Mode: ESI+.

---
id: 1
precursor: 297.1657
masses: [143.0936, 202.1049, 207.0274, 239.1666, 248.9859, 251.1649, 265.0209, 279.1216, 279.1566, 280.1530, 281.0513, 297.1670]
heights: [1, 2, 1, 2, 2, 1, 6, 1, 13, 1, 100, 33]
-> Likely siloxane background ion. (p = 0.95). It comes off at 15.1 min.

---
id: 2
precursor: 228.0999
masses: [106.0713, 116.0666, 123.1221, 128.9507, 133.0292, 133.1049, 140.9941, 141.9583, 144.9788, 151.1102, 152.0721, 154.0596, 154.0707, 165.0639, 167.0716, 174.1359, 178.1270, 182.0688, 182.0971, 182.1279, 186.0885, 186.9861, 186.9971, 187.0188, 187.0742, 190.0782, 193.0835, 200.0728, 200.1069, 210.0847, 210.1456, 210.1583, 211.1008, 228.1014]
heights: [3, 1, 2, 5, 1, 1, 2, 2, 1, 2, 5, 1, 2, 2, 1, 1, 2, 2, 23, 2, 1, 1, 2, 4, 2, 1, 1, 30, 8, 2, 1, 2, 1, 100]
label: [null, null, null, null, "C8H5O2+ (loss of C6H9N)", null, null, null, null, null, "C8H10NO2+ (loss of C6H4)", null, null, null, null, null, null, null, "C13H12N+ (loss of CH2O2)", null, null, null, null, null, "C12H11O2+ (loss of C2H3N)", null, null, "C12H10NO2+ (loss of C2H4)", "C13H14NO+ (loss of CO)", null, null, null, null, "precursor"]
-> Ion C14H14NO2+, likely [M+H]+ of C14H13NO2; structure open. A better scan would help confirm this. (p = 0.76). It comes off at 15.2 min.

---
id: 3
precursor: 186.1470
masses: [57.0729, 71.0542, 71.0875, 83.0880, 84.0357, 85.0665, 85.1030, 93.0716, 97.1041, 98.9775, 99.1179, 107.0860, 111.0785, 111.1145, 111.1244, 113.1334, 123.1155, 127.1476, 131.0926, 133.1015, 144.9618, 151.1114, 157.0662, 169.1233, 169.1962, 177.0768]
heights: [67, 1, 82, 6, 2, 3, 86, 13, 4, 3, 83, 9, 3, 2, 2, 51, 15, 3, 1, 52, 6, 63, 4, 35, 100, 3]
label: [null, null, "C5H11+", null, null, null, "C6H13+", "C7H9+ (loss of C3H11NO2)", null, null, "C7H15+ (loss of C3H5NO2)", "C8H11+ (loss of C2H9NO2)", null, null, null, "C8H17+ (loss of C2H3NO2)", "C9H15+ (loss of CH5NO2)", null, null, "C10H13+ (loss of 2 H2O + NH3)", null, "C10H15O+ (loss of H2O + NH3)", null, "C10H17O2+ (loss of NH3)", null, null]
-> Composition C10H20NO2+; not identified further. (p = 0.97). It comes off at 15.2 min.

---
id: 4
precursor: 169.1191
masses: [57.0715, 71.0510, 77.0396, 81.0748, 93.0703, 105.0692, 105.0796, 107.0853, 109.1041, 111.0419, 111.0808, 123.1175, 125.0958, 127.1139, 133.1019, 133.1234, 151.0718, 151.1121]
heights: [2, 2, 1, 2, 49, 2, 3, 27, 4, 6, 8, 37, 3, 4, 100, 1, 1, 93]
label: [null, null, null, null, "C7H9+ (loss of C3H8O2)", null, null, "C8H11+ (loss of C2H6O2)", null, null, "C7H11O+ (loss of C3H6O)", "C9H15+ (loss of CH2O2)", null, null, "C10H13+ (loss of 2 H2O)", null, null, "C10H15O+ (loss of H2O)"]
-> Ion C10H17O2+, likely [M+H]+ of C10H16O2; structure open. (p = 0.76). It comes off at 15.2 min.

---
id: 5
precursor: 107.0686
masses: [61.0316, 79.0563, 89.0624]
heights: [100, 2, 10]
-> Ion C4H11O3+, likely [M+H]+ of C4H10O3; structure open. Some main peaks are unassigned, so the spectrum may be mixed. It comes off at 15.1 min.

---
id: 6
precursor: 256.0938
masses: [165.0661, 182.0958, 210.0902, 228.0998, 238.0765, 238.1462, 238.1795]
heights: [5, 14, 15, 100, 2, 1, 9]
label: [null, "C13H12N+ (loss of C2H2O3)", "C14H12NO+ (loss of CH2O2)", "C14H14NO2+ (loss of CO)", null, null, null]
-> Ion C15H14NO3+, likely [M+H]+ of C15H13NO3; structure open. (p = 0.78). It comes off at 15.1 min.
Possible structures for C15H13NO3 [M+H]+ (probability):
O=Cc1ccc2n1C(Cc1ccccc1)C(=O)OC2 (31%)
none of these (69%)

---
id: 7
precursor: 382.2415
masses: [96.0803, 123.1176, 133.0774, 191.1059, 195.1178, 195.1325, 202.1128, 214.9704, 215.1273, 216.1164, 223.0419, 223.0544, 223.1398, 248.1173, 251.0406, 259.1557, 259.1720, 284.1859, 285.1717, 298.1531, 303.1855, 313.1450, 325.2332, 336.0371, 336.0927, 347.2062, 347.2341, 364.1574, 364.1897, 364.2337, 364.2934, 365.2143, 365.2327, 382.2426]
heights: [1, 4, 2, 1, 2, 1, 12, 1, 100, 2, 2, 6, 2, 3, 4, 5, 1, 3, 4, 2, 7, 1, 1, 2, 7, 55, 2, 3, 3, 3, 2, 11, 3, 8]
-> Ion C17H36NO8+, likely [M+NH4]+ of C17H32O8; structure open. Some main peaks are unassigned, so the spectrum may be mixed. It comes off at 15.1 min.

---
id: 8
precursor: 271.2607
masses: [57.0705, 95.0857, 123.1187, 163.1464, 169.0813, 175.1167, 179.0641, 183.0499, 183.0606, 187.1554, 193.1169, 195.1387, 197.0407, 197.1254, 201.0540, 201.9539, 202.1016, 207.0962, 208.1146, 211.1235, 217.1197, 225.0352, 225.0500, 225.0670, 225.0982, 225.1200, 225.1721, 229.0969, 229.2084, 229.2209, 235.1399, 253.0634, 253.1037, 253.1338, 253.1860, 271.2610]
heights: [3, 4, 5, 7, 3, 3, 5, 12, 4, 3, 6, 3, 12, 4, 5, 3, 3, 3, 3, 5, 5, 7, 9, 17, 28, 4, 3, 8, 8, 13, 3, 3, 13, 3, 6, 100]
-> Ion formula probably C17H35O2+. A better scan would help confirm this. It comes off at 15.1 min.

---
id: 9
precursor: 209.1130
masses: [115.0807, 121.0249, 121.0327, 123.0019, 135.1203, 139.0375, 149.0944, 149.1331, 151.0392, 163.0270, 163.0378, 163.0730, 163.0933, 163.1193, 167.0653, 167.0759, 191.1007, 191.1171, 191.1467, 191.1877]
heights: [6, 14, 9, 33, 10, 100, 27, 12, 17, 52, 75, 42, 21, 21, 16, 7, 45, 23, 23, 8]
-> Losses from the precursor: C3H6 to 167.0653, C2H6O to 163.0730. It comes off at 15.1 min.

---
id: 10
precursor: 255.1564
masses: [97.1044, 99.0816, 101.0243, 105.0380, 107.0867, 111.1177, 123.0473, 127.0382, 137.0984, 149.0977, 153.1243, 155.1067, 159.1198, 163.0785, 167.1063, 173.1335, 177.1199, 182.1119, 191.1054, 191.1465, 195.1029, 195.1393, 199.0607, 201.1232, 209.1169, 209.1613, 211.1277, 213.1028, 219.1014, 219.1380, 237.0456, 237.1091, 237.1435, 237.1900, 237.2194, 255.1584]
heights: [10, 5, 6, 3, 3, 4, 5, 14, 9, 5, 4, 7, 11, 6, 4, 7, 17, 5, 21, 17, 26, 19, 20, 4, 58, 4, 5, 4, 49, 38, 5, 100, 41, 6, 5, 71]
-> Composition C14H23O4+; not identified further. A better scan would help confirm this. It comes off at 15.2 min.

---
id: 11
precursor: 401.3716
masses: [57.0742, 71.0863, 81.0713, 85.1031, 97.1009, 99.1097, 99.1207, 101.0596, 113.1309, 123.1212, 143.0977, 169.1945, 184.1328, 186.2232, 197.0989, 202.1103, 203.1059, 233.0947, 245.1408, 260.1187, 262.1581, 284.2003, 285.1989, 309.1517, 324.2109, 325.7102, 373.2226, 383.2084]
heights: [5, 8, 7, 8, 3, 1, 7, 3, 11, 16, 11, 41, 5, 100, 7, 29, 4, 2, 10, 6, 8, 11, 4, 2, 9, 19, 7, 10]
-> By mass alone: 169.1945 C12H25+, 113.1309 C8H17+, 85.1031 C6H13+, 81.0713 C6H9+, 71.0863 C5H11+. Formula candidates: C23H49N2O3+, score 0.25. It comes off at 15.2 min.

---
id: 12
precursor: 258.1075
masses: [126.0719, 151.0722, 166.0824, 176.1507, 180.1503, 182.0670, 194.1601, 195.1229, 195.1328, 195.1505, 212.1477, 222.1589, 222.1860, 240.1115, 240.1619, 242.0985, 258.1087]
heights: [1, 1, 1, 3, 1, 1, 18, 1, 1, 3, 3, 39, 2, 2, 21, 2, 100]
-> Composition C13H17NNaO3+; not identified further. Another ion of the same compound would help confirm this. It comes off at 15.1 min.

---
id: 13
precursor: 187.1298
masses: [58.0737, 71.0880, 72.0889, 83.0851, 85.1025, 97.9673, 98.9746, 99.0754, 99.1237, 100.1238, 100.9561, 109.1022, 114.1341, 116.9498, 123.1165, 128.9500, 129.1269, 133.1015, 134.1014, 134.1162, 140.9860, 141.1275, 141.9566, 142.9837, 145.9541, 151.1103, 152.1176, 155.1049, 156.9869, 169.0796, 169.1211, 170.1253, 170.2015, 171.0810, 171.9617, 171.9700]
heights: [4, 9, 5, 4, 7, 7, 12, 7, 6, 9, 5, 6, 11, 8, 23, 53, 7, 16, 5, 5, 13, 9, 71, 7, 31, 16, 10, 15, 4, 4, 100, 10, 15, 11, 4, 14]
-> Ion C10H19O3+, likely [M+H]+ of C10H18O3; structure open. It comes off at 15.1 min.

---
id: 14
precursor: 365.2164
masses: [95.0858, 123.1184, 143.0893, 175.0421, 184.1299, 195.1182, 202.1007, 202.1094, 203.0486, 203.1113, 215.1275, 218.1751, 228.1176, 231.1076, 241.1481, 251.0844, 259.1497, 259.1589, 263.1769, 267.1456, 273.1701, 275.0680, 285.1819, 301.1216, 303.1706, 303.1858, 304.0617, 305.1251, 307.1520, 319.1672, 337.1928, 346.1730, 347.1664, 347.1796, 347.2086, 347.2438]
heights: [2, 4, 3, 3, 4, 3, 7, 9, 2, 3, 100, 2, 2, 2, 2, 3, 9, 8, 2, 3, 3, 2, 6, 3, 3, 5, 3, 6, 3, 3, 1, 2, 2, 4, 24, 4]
label: [null, "C9H15+", null, null, null, null, null, null, null, null, "C11H19O4+", null, null, null, null, null, null, null, null, null, null, null, null, null, null, null, null, null, null, null, null, null, null, null, "C17H31O7+ (loss of H2O)", null]
-> Ion C17H33O8+, likely [M+H]+ of C17H32O8; structure open. A better scan would help confirm this. (p = 0.92). It comes off at 15.1 min.
Possible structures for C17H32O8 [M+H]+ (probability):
O=C(O)CCCCCCCC(=O)OCCOCCOCCOCCO (in silico) (18%)
bis[2-(2-hydroxyethoxy)ethyl] nonanedioate, O=C(CCCCCCCC(=O)OCCOCCO)OCCOCCO (3%)
none of these (79%)

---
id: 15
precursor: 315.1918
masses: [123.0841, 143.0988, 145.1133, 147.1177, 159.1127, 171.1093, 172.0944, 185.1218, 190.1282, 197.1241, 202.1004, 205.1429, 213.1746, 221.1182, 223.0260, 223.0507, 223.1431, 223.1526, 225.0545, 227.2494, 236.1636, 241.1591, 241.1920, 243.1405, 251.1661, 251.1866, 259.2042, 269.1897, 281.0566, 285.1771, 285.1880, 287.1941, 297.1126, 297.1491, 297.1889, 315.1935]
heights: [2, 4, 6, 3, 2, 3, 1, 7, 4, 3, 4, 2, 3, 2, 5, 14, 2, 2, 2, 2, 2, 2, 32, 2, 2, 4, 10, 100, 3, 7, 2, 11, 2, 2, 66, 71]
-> Ion formula probably C20H27O3+. A better scan would help confirm this. It comes off at 15.2 min.

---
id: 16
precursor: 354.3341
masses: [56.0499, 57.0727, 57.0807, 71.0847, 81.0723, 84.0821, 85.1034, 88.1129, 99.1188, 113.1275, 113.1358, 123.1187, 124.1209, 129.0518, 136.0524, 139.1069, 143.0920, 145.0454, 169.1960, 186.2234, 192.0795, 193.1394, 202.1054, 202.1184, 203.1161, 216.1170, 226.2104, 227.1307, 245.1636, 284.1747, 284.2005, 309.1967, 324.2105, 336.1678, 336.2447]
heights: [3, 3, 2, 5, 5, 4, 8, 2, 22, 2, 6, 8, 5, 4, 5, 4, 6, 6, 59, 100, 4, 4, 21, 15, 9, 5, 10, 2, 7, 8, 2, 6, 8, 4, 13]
label: [null, null, null, "C5H11+", null, null, null, null, "C7H15+", null, null, "C9H15+", null, null, null, null, null, null, "C12H25+", "C12H28N+", null, null, null, null, null, null, null, null, null, null, null, null, null, null, null]
-> Ion formula probably C22H44NO2+. (p = 0.57). It comes off at 15.2 min.
Possible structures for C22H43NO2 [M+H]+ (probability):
N-dodecyl-10-oxodecanamide, CCCCCCCCCCCCNC(=O)CCCCCCCCC=O (10%)
none of these (90%)

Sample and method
Source: Aspergillus sydowii
Acquired on: TripleTOF 5600
Study design: Aspergillus sydowii was grown at optimal (1 M) and saturated (5.13 M) NaCl to study the metabolome under hypersaline stress. Culture supernatants were compared with their matching salt media controls without the fungus.
Run details: method: TripleTOF 5600+ positive, Phenyl-Hexyl nanoLC; strain: EXF-12860; treatment: 1 M NaCl (optimal); time: 4 days; material: culture supernatant
Project: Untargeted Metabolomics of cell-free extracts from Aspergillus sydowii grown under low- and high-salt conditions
